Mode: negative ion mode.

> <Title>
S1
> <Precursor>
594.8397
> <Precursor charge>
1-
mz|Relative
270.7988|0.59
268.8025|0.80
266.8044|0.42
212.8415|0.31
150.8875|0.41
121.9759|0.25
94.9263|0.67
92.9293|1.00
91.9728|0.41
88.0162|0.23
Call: Reads as inorganic or metal-containing ion. The spectrum may be mixed. It comes off at 1.3 min. Collision energy 27.5.

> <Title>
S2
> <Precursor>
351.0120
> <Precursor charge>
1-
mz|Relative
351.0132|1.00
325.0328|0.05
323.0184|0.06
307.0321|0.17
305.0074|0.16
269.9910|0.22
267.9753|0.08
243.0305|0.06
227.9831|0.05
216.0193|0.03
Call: The ion is C16H8NaO8-. This ion alone may not settle the call. It comes off at 1.5 min. Collision energy 27.5.

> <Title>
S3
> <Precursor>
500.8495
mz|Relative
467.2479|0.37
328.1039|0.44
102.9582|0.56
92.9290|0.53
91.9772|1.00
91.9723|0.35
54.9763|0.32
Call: Reads as inorganic or metal-containing ion. It comes off at 1.2 min. Collision energy 27.5.

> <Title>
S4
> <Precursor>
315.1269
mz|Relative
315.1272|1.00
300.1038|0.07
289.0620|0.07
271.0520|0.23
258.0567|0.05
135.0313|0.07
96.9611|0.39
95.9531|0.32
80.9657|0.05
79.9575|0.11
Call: C15H23O5S-; most likely C15H24O5S as [M-H]-. No structure assigned. The spectrum may be mixed. It comes off at 1.6 min. Collision energy 27.5.
Peak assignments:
  m/z 80.9657 HO3S-
  m/z 96.9611 HO4S-
  m/z 135.0313 C4H7O5-
  m/z 315.1272 precursor

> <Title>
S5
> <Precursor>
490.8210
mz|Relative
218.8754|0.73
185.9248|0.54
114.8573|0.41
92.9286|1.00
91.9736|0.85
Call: Reads as inorganic or metal-containing ion. It comes off at 1.2 min. Collision energy 27.5.

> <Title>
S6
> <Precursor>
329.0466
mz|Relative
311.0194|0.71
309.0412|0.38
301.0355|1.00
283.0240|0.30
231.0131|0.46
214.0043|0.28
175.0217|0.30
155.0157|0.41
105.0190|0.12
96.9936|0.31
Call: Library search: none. Formula: undetermined. Losses from the precursor: HF to 309.0412. Low-mass fragments fit 105.0190 C3H5O4-. The spectrum may be mixed. It comes off at 1.7 min. Collision energy 27.5.

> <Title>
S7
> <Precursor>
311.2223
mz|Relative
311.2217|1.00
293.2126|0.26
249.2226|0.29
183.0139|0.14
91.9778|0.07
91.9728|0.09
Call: Tentatively the lipid FA 18:2;O2 (C18H32O4, [M-H]-). The spectrum may be mixed. It comes off at 2.4 min. Collision energy 27.5.
Peak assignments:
  m/z 249.2226 C17H29O- loss of CH2O3
  m/z 293.2126 C18H29O3- loss of H2O
  m/z 311.2217 precursor

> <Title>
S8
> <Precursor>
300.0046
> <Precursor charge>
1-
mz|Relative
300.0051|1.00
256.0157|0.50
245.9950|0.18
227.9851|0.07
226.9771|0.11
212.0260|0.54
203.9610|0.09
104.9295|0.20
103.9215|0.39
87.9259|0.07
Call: Reads as inorganic or metal-containing ion. It comes off at 1.9 min. Collision energy 27.5.

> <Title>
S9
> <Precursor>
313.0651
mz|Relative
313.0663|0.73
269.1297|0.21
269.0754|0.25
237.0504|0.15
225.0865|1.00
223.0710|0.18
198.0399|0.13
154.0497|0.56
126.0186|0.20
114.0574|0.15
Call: Likely EDTA, O=C(O)CN(CCN(CC(=O)O)CC(=O)O)CC(=O)O (C10H16N2O8, [M+Na-2H]-). Class: Carboxylic acids and derivatives. This ion alone may not settle the call. It comes off at 1.5 min. Collision energy 27.5.
Peak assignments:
  m/z 114.0574 C5H8NO2-
  m/z 154.0497 C5H9NNaO3-
  m/z 223.0710 C8H12N2NaO4- loss of C2H2O4
  m/z 225.0865 C8H14N2NaO4- loss of C2O4
  m/z 269.0754 C9H14N2NaO6- loss of CO2
  m/z 313.0663 precursor

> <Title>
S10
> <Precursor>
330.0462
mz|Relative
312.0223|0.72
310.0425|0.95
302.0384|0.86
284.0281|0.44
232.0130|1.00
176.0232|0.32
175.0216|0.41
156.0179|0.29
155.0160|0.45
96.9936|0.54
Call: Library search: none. Formula: undetermined. Losses from the precursor: HF to 310.0425. The spectrum may be mixed. It comes off at 1.6 min. Collision energy 27.5.

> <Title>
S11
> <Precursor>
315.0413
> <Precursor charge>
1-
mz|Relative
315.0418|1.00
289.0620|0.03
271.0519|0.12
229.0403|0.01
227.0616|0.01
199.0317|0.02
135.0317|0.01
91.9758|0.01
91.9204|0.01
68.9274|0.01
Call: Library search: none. Candidate ion formulas, none certain: C9H17O8P2-, score 0.38; C10H11N4O6S-, score 0.09. Losses from the precursor: CO2 to 271.0519. It comes off at 1.9 min. Collision energy 27.5.

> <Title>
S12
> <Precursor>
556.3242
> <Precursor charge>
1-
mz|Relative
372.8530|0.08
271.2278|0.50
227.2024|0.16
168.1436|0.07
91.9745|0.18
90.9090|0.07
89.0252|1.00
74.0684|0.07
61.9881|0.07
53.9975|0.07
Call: Tentatively the lipid LPC 16:0;O (C24H50NO8P, [M+HCOO]-). This scan alone may not settle the call. It comes off at 2.4 min. Collision energy 27.5.
Peak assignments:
  m/z 53.9975 C2NO-
  m/z 89.0252 C3H5O3-
  m/z 227.2024 C14H27O2-
  m/z 271.2278 C16H31O3-

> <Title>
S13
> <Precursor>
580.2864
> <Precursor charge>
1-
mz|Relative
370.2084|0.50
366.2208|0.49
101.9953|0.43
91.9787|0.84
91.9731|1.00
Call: Tentative composition C24H48NNaO11P-. This ion alone may not settle the call. It comes off at 2.3 min. Collision energy 27.5.
Peak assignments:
  m/z 366.2208 C18H34NNaO3P-

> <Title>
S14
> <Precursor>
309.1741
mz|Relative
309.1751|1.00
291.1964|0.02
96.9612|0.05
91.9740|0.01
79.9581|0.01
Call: Likely C12-ae1s (tentative), CCCCCCCCCCCCOCCOS(=O)(=O)O or a close isomer (C14H30O5S, [M-H]-). Class: Organic sulfuric acids and derivatives. This scan alone may not settle the call. It comes off at 2.2 min. Collision energy 27.5.
Candidates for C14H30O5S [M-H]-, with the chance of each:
  C12-ae1s (tentative), CCCCCCCCCCCCOCCOS(=O)(=O)O 0.76
  other 0.24
Peak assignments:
  m/z 96.9612 HO4S-
  m/z 309.1751 precursor

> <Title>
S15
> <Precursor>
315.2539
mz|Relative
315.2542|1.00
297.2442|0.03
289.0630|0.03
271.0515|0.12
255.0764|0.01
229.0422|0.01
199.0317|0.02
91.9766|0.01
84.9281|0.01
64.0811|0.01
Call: C18H35O4-; most likely C18H36O4 as [M-H]-. No structure assigned. The spectrum may be mixed. It comes off at 2.2 min. Collision energy 27.5.

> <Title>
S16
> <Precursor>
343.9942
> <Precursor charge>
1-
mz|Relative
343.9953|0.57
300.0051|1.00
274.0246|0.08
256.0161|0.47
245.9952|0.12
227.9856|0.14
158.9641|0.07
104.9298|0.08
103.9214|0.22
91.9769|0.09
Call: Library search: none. Formula: undetermined. Losses from the precursor: CO2 to 300.0051. It comes off at 2.4 min. Collision energy 27.5.

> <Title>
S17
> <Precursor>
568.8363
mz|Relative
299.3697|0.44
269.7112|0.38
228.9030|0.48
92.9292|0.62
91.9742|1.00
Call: Reads as inorganic or metal-containing ion. It comes off at 1.2 min. Collision energy 27.5.

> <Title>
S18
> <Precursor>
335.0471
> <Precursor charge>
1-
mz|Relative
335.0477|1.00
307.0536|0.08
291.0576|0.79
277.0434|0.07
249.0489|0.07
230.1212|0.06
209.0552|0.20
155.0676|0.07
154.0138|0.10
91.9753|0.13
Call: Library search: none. Candidate ion formulas, none certain: C9H11N4O10-, score 0.13. Losses from the precursor: CO to 307.0536, CO2 to 291.0576. It comes off at 1.6 min. Collision energy 27.5.

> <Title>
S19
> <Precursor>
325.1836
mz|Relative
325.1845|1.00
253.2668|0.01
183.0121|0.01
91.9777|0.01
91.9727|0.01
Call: Tentative composition C18H29O3S-. It comes off at 2.5 min. Collision energy 27.5.
Candidates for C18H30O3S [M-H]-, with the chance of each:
  2-dodecylbenzenesulfonic acid, CCCCCCCCCCCCc1ccccc1S(=O)(=O)O 0.26
  other 0.74
Peak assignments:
  m/z 183.0121 C8H7O3S-
  m/z 325.1845 precursor

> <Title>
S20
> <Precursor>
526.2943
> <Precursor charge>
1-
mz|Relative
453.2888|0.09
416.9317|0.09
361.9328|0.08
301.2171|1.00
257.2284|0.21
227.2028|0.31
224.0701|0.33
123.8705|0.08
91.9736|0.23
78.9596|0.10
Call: The ion is C27H45NO7P-. Class: Glycerophospholipids. This scan alone may not settle the call. It comes off at 2.2 min. Collision energy 27.5.
Peak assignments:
  m/z 78.9596 O3P-
  m/z 224.0701 C7H15NO5P-
  m/z 227.2028 C14H27O2-
  m/z 257.2284 C19H29-
  m/z 301.2171 C20H29O2-

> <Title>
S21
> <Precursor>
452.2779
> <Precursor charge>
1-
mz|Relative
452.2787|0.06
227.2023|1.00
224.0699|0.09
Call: C21H43NO7P-; most likely C21H44NO7P as [M-H]-. No structure assigned. It comes off at 2.3 min. Collision energy 27.5.
Candidates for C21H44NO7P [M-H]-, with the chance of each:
  CCCCCCCCCCCCCC(=O)OCC(O)COP(=O)(O)OCCN(C)C 0.30
  other 0.70
Peak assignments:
  m/z 224.0699 C7H15NO5P-
  m/z 227.2023 C14H27O2-
  m/z 452.2787 precursor

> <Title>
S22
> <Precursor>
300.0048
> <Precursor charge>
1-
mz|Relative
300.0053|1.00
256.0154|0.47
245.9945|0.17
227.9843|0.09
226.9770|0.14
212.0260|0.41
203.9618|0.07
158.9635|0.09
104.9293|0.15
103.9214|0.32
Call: Reads as inorganic or metal-containing ion. It comes off at 1.5 min. Collision energy 27.5.

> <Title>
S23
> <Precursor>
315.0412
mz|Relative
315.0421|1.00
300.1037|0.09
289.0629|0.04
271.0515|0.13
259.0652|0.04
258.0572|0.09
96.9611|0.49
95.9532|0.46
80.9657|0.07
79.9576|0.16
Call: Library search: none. Candidate ion formulas, none certain: C9H17O8P2-, score 0.60; C10H11N4O6S-, score 0.11. The spectrum may be mixed. It comes off at 1.6 min. Collision energy 27.5.

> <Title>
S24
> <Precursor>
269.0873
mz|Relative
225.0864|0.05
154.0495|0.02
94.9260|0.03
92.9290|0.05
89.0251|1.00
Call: Tentative composition C9H17O9-. It comes off at 1.4 min. Collision energy 27.5.
Peak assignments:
  m/z 89.0251 C3H5O3-

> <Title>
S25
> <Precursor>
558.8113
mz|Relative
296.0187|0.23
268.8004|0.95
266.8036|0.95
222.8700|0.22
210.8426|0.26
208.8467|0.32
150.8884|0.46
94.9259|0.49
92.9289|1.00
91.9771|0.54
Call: Reads as inorganic or metal-containing ion. The spectrum may be mixed. It comes off at 1.3 min. Collision energy 27.5.

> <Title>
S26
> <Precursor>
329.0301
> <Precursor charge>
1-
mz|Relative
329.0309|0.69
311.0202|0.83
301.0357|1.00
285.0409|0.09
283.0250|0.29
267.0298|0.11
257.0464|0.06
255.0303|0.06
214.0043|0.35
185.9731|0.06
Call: The ion is C16H9O8-. This scan alone may not settle the call. It comes off at 1.5 min. Collision energy 27.5.
Peak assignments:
  m/z 257.0464 C14H9O5- loss of C2O3
  m/z 285.0409 C15H9O6- loss of CO2
  m/z 301.0357 C15H9O7- loss of CO
  m/z 329.0309 precursor

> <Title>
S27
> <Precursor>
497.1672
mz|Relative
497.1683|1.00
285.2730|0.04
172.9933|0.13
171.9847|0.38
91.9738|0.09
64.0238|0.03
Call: Tentative composition C24H33O7S2-. It comes off at 1.7 min. Collision energy 27.5.
Candidates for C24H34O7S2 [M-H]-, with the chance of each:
  2-dodecyl-4-(4-sulfophenoxy)benzenesulfonic acid, CCCCCCCCCCCCc1cc(Oc2ccc(S(=O)(=O)O)cc2)ccc1S(=O)(=O)O 0.30
  2-dodecyl-5-(4-sulfophenoxy)benzenesulfonic acid, CCCCCCCCCCCCc1ccc(Oc2ccc(S(=O)(=O)O)cc2)cc1S(=O)(=O)O 0.04
  other 0.66
Peak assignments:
  m/z 172.9933 C6H5O4S-
  m/z 497.1683 precursor

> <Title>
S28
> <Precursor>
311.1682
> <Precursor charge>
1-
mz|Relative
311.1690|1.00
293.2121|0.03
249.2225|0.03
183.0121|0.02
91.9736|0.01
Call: C17H27O3S-; most likely C17H28O3S as [M-H]-. No structure assigned. It comes off at 2.3 min. Collision energy 27.5.

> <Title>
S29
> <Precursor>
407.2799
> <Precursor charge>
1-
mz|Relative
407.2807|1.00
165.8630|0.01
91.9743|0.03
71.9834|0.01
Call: Tentative composition C24H39O5-. It comes off at 1.7 min. Collision energy 27.5.
Candidates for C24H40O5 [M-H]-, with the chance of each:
  cholic acid, CC(CCC(=O)O)C1CCC2C3C(O)CC4CC(O)CCC4(C)C3CC(O)C12C 0.30
  other 0.70

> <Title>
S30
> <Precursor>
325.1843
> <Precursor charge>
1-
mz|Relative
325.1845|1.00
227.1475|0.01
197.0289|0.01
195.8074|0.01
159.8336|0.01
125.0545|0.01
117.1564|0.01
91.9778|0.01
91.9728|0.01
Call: Tentative composition C18H29O3S-. It comes off at 2.1 min. Collision energy 27.5.

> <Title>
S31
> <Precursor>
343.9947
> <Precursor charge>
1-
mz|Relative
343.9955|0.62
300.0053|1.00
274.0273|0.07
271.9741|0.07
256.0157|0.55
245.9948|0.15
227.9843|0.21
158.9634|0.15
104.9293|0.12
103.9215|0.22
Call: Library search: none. Candidate ion formulas, none certain: C8H12NO10P2-, score 0.28. Losses from the precursor: CO2 to 300.0053. It comes off at 2.0 min. Collision energy 27.5.

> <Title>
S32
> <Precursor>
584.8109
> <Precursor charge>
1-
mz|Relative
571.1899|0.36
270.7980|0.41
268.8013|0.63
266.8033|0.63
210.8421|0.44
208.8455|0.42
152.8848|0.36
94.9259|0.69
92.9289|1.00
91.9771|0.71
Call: Reads as inorganic or metal-containing ion. It comes off at 1.3 min. Collision energy 27.5.

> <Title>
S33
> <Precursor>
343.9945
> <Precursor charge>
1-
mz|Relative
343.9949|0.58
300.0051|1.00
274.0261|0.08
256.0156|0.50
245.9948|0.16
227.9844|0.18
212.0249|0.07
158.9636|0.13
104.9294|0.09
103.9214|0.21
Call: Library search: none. Candidate ion formulas, none certain: C8H12NO10P2-, score 0.39. Losses from the precursor: CO2 to 300.0051. It comes off at 1.7 min. Collision energy 27.5.

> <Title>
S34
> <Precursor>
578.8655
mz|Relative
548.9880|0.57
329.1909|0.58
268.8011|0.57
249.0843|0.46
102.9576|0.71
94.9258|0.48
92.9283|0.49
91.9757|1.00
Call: Reads as inorganic or metal-containing ion. It comes off at 1.2 min. Collision energy 27.5.

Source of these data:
Species: Mus musculus
Acquired on: Thermo Q Exactive Orbitrap
Run details: material: blood plasma; medium: linoleic acid-enriched diet; treatment: vehicle; sample source: Plasma; diet: LA; chromatography: Reversed phase; Thermo Acclaim C30 (150 x 2.1mm,3um)
Data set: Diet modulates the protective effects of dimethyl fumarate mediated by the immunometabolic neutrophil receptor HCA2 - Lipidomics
